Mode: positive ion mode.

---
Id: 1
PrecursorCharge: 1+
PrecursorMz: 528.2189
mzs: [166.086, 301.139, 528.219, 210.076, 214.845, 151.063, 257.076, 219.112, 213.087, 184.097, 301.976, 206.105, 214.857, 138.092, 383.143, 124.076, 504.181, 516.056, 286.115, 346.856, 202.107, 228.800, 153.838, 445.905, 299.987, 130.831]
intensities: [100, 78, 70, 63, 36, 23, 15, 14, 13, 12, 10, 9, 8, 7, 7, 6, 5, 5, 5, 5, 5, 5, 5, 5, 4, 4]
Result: By mass alone: 138.092 C8H12NO+, 124.076 C7H10NO+. No confident formula. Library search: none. Observed at 9.8 min. Collision energy 35.

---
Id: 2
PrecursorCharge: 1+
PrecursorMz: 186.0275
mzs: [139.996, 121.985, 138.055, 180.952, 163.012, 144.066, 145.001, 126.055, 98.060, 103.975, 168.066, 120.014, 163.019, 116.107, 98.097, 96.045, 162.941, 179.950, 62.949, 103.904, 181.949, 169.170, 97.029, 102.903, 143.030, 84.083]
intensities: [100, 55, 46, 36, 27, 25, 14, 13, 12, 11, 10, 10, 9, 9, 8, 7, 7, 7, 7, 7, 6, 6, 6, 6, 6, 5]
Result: No confident formula. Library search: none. The spectrum may be mixed. Observed at 9.7 min. Collision energy 35.

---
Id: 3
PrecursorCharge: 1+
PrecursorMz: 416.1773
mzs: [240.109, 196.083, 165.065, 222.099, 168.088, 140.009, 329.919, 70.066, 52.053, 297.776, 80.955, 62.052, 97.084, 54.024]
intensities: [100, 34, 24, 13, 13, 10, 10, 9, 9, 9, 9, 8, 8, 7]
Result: By mass alone: 168.088 C6H10N5O+, 70.066 C4H8N+. No confident formula. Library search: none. Observed at 9.8 min. Collision energy 35.

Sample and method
Mass spectrometer: Q Exactive
This injection: method: HILIC positive mode DDA; setting: Puget Sound seawater, 8 m depth, summer; time: 96 hours; latitude and longitude as deposited: 48.15 N, 123.01 W; dose: 90 nM; treatment: 13C7,15N-labelled homarine; material: marine particulate matter on filter
Project: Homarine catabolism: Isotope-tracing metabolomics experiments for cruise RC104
